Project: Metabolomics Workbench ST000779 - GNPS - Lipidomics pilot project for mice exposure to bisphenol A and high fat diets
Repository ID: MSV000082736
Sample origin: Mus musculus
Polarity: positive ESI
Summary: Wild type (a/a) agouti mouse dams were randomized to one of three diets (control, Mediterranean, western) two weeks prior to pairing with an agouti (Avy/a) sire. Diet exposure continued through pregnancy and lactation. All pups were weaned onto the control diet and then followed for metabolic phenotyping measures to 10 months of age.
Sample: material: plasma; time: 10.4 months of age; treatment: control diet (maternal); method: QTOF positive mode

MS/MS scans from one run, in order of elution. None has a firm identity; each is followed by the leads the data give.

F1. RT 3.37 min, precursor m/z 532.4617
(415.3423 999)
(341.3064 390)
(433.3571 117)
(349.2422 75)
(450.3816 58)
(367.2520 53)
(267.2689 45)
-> Tentative composition C30H62NO6+.
Peaks:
  450.3816 C24H52NO6+
  415.3423 C24H47O5+
  341.3064 C21H41O3+
  267.2689 C18H35O+

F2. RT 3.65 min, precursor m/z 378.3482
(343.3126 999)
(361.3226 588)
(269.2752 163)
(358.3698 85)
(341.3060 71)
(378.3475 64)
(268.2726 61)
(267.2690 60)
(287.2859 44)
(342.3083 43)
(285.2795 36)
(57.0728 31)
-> Losses from the precursor: NH3 to 361.3226, H2O + NH3 to 343.3126. Ranked ion formulas (unconfirmed): C23H44N3O+ (score 0.97, explains 50%). If right, neutral C23H43N3O, [M+H]+. If C23H44N3O+: peaks explained: 361.3226 C23H41N2O+, 343.3126 C23H39N2+, 267.2690 C18H35O+. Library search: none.

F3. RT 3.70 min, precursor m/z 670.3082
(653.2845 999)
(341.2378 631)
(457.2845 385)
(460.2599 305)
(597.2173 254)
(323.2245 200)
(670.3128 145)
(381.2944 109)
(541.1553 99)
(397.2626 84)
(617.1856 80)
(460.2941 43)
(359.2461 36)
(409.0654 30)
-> Losses from the precursor: NH3 to 653.2845. Formula: undetermined. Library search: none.

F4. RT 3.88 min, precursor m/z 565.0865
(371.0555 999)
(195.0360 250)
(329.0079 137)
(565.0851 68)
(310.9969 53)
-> Ranked ion formulas (unconfirmed): C21H27O14P2+ (score 0.09, explains 100%). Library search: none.

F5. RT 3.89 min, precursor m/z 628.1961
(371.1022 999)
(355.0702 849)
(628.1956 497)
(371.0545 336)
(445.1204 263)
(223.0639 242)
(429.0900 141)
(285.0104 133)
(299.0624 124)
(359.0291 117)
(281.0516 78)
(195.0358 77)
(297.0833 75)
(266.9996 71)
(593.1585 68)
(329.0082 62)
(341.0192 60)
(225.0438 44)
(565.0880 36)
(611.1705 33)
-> Likely siloxane background ion.

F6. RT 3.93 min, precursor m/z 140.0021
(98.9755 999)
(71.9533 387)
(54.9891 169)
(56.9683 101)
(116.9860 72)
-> Likely inorganic or metal-containing ion.

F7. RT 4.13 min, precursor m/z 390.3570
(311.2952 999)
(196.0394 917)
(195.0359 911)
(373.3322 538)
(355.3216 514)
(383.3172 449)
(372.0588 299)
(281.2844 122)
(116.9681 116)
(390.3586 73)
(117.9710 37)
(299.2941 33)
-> Losses from the precursor: NH3 to 373.3322, H2O + NH3 to 355.3216. Formula: undetermined. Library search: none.

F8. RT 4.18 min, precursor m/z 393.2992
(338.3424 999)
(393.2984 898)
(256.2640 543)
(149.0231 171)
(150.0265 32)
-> Tentative composition C22H42NaO4+. This spectrum alone may not be enough to confirm it. Much of the strong signal is not assigned to this ion.
